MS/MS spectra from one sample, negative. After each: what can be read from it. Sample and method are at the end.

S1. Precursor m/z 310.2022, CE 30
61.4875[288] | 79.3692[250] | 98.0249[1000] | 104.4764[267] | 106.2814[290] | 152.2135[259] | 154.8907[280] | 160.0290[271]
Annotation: Best ion formula, uncertain: C17H28NO4-. Much of the strong signal is not assigned to this ion. tR 19.8 min.

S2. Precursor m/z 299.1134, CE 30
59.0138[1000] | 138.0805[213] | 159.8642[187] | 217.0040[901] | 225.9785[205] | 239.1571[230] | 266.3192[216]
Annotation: Best ion formula, uncertain: C14H19O7-. A better scan would help confirm this. The spectrum may be mixed. tR 19.8 min.

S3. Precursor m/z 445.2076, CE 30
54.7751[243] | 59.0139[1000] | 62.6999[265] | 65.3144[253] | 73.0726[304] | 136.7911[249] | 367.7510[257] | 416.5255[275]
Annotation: Best ion formula, uncertain: C21H33O10-. A better scan would help confirm this. Much of the strong signal is not assigned to this ion. The spectrum may be mixed. tR 19.8 min.

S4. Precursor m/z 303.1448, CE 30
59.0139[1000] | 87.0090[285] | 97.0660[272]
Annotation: Best ion formula, uncertain: C14H23O7-. A better scan would help confirm this. The spectrum may be mixed. tR 19.8 min.
Fragment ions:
59.0139 = C2H3O2-
87.0090 = C3H3O3-
97.0660 = C6H9O-

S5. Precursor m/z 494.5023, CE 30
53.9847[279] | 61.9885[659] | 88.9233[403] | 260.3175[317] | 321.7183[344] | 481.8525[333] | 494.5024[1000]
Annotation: Best ion formula, uncertain: C33H65O2-. What was isolated is the M+1 isotope of that ion. tR 19.8 min.

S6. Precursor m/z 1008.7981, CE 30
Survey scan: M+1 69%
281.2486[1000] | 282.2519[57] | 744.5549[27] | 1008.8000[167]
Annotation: Ion C59H111NO9P-, likely [M-H]- of C59H112NO9P; structure open. tR 19.8 min.
Candidates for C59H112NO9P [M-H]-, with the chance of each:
0.20 CCCCCCCCC=CCCCCCCCC(=O)OCC(COP(=O)(O)OCCNC(=O)CCCCCCCCCCCCCCCCC)OC(=O)CCCCCCCC=CCCCCCCCC
0.80 other
Fragment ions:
281.2486 = C18H33O2-
1008.8000 = C59H111NO9P- (precursor)

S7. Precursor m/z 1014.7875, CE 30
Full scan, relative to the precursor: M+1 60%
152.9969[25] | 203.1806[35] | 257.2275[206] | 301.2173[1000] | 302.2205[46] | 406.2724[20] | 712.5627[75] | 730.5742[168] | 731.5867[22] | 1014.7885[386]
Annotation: Tentatively CCCCCC=CCC=CCCCCCCCC(=O)OC(COC=CCCCCCCCCCCCCCCCCCCCC)COP(=O)(O)OCCNC(=O)CCCCCCCCCCCCC or a related isomer (C59H112NO8P, [M+Na-2H]-). This ion alone may not settle the call. tR 19.8 min.
Fragment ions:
257.2275 = C19H29-
301.2173 = C20H29O2-
712.5627 = C39H80NNaO6P-
1014.7885 = C59H110NNaO8P- (precursor)

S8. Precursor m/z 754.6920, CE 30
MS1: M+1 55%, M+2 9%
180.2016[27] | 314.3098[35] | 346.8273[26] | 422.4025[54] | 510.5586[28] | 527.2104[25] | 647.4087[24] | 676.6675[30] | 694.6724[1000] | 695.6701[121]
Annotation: Ion formula C46H92NO6-; adduct and structure open. Class: Sphingolipids. A better scan would help confirm this. tR 19.8 min.
Fragment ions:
694.6724 = C44H88NO4- loss of C2H4O2

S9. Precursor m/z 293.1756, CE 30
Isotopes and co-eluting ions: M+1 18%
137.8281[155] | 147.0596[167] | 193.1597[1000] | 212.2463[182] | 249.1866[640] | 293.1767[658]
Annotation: Ion C17H25O4-, likely [M-H]- of C17H26O4; structure open. tR 19.8 min.
Fragment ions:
193.1597 = C13H21O-
249.1866 = C16H25O2- loss of CO2
293.1767 = C17H25O4- (precursor)

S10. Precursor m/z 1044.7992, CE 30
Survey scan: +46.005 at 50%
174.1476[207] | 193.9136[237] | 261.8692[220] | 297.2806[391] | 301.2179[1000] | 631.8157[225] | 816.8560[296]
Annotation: Best ion formula, uncertain: C62H111NO9P-. tR 19.8 min.
Candidates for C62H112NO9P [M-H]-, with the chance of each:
0.20 CCC=CCC=CCC=CCC=CCC=CCCCC(=O)OC(COC(=O)CCCCCCCCCCCCCCCCCC)COP(=O)(O)OCCNC(=O)CCCCCCCCCCCCCCCCC
0.10 CCC=CCC=CCC=CCC=CCC=CCCCC(=O)OCC(COP(=O)(O)OCCNC(=O)CCCCCCCCCCCCCCC)OC(=O)CCCCCCCCCCCCCCCCCCCC
0.09 CCC=CCC=CCC=CCC=CCC=CCCCC(=O)OCC(COP(=O)(O)OCCNC(=O)CCCCCCCCCCCCCCCCC)OC(=O)CCCCCCCCCCCCCCCCCC
0.06 CCC=CCC=CCC=CCC=CCC=CCCCC(=O)OC(COC(=O)CCCCCCCCCCCCCCCCCCCC)COP(=O)(O)OCCNC(=O)CCCCCCCCCCCCCCC
0.55 other
Fragment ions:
297.2806 = C19H37O2-
301.2179 = C20H29O2-

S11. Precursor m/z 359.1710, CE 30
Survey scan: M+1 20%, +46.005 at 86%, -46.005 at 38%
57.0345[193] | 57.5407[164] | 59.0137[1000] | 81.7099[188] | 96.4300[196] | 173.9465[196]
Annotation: Best ion formula, uncertain: C17H27O8-. tR 19.8 min.
Fragment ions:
57.0345 = C3H5O-
59.0137 = C2H3O2-

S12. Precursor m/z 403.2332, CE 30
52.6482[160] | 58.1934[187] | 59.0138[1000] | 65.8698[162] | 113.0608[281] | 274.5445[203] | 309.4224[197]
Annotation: Ion formula C20H35O8-; adduct and structure open. The spectrum may be mixed. tR 19.8 min.
Fragment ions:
59.0138 = C2H3O2-
113.0608 = C6H9O2-

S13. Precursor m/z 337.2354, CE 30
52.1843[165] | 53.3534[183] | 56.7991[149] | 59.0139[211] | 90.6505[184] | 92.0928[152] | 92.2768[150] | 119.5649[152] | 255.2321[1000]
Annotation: Best ion formula, uncertain: C20H33O4-. tR 19.8 min.
Fragment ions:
59.0139 = C2H3O2-
255.2321 = C16H31O2- loss of C4H2O2

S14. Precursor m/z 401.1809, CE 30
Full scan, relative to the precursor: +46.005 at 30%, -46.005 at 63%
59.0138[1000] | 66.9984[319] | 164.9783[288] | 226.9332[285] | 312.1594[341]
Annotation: Ion formula C19H29O9-; adduct and structure open. A better scan would help confirm this. tR 19.8 min.

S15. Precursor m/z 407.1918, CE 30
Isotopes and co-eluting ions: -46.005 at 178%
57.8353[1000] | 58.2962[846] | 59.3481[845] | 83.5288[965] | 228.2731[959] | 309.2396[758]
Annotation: Best ion formula, uncertain: C18H31O10-. A better scan would help confirm this. Much of the strong signal is not assigned to this ion. tR 19.8 min.

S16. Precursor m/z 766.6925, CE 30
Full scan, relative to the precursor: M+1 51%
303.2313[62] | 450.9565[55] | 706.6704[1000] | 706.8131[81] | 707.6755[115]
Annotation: A weak lead: Cer 45:1;O3, C45H89NO4, [M+CH3COO]-. A better scan would help confirm this. tR 19.8 min.
Fragment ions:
706.6704 = C45H88NO4- loss of C2H4O2

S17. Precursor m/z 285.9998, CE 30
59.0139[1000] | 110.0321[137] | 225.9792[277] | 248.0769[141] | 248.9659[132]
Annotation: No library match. No confident formula. The spectrum may be mixed. tR 19.8 min.

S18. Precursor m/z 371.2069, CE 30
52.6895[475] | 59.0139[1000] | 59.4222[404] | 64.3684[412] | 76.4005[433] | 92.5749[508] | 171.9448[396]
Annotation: Best ion formula, uncertain: C19H31O7-. A better scan would help confirm this. Much of the strong signal is not assigned to this ion. The spectrum may be mixed. tR 19.8 min.

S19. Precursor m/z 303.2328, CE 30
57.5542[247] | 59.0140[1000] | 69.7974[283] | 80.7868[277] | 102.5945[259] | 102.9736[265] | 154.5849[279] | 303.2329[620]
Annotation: Ion formula C20H31O2-; adduct and structure open. A better scan would help confirm this. The spectrum may be mixed. tR 19.8 min.

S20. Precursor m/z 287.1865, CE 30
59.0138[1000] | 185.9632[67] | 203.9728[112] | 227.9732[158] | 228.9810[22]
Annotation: Best ion formula, uncertain: C15H27O5-. This ion alone may not settle the call. The spectrum may be mixed. tR 19.8 min.
Fragment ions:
59.0138 = C2H3O2-

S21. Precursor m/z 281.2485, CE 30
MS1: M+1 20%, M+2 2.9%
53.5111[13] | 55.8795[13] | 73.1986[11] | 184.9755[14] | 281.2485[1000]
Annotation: Best ion formula, uncertain: C18H33O2-. Possibly formed in the source. tR 19.9 min.

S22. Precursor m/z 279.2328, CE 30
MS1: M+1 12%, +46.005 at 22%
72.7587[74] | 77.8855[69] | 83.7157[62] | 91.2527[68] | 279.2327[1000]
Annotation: Best ion formula, uncertain: C18H31O2-. Possibly formed in the source. tR 19.9 min.

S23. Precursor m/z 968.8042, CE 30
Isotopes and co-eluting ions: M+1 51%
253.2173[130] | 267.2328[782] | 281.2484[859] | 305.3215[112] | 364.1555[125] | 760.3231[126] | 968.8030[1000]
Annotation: Ion C57H111NO8P-, likely [M-H]- of C57H112NO8P; structure open. tR 19.9 min.
Fragment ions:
253.2173 = C16H29O2-
267.2328 = C17H31O2-
281.2484 = C18H33O2-
305.3215 = C22H41-
968.8030 = C57H111NO8P- (precursor)

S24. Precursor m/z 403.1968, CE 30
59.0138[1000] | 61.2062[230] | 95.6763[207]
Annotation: Ion formula C19H31O9-; adduct and structure open. A better scan would help confirm this. The spectrum may be mixed. tR 19.9 min.
Fragment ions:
59.0138 = C2H3O2-

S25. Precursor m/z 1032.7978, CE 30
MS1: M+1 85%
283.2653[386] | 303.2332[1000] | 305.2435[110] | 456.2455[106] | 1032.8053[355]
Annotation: Best ion formula, uncertain: C61H111NO9P-. A better scan would help confirm this. tR 19.9 min.
Candidates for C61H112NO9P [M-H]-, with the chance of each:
0.18 CCCCCC=CCC=CCC=CCC=CCCCC(=O)OC(COC(=O)CCCCCCCCCCCCCCCCC)COP(=O)(O)OCCNC(=O)CCCCCCCCCCCCCCCCC
0.04 CCC=CCC=CCC=CCC=CCCCCCCC(=O)OC(COC(=O)CCCCCCCCCCCCCCCCC)COP(=O)(O)OCCNC(=O)CCCCCCCCCCCCCCCCC
0.78 other
Fragment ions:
303.2332 = C20H31O2-
1032.8053 = C61H111NO9P- (precursor)

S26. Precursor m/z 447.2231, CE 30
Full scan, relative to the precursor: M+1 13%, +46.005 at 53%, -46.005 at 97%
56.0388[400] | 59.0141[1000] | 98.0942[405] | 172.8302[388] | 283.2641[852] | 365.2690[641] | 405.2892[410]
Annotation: Best ion formula, uncertain: C21H35O10-. tR 19.9 min.

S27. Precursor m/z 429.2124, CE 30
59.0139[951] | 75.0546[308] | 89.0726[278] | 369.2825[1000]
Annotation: Best ion formula, uncertain: C21H33O9-. This ion alone may not settle the call. Much of the strong signal is not assigned to this ion. The spectrum may be mixed. tR 19.9 min.

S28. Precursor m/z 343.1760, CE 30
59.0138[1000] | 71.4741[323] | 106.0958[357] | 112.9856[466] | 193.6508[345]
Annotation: Best ion formula, uncertain: C17H27O7-. Much of the strong signal is not assigned to this ion. The spectrum may be mixed. tR 19.9 min.

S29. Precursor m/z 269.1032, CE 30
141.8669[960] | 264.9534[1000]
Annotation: Best ion formula, uncertain: C13H17O6-. A better scan would help confirm this. The spectrum may be mixed. tR 19.9 min.

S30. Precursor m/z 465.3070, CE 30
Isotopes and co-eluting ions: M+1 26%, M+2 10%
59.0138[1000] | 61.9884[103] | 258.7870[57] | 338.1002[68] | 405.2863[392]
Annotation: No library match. Candidate ion formulas, none certain: C24H41N4O5-, score 0.42. Mass differences fit C2H4O2 to 405.2863. tR 19.9 min.

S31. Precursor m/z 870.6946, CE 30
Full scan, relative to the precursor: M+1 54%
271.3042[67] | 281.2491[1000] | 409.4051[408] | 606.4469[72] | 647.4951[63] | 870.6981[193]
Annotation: Ion C50H97NO8P-, likely [M-H]- of C50H98NO8P; structure open. tR 19.9 min.
Fragment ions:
281.2491 = C18H33O2-
409.4051 = C27H53O2-
870.6981 = C50H97NO8P- (precursor)

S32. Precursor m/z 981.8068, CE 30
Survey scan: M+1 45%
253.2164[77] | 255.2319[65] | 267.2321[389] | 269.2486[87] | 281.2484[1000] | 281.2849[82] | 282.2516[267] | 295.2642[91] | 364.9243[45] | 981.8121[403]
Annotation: Ion C58H111NO8P-, likely [M-H]- of C58H112NO8P; structure open. Class: Glycerophospholipids. What was isolated is the M+1 isotope of that ion. tR 19.9 min.

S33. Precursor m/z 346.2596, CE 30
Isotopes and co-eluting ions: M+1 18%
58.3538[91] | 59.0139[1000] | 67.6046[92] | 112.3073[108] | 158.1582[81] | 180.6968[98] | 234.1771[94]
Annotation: Ion formula C18H36NO5-; adduct and structure open. tR 19.9 min.
Fragment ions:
59.0139 = C2H3O2-

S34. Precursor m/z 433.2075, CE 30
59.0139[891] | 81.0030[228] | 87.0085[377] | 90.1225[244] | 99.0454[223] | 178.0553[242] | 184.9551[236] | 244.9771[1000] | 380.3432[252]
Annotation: Best ion formula, uncertain: C20H33O10-. A better scan would help confirm this. Much of the strong signal is not assigned to this ion. The spectrum may be mixed. tR 19.9 min.

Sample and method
Instrument: Thermo Orbitrap ID-X Tribrid
Method: negative mode lipidomics, C18
Run type: pooled QC
This injection: material: Worms; chromatography: Reversed phase; Thermo Accucore Vanquish C18+ UHPLC (100 x 2.1mm, 1.5um)
Data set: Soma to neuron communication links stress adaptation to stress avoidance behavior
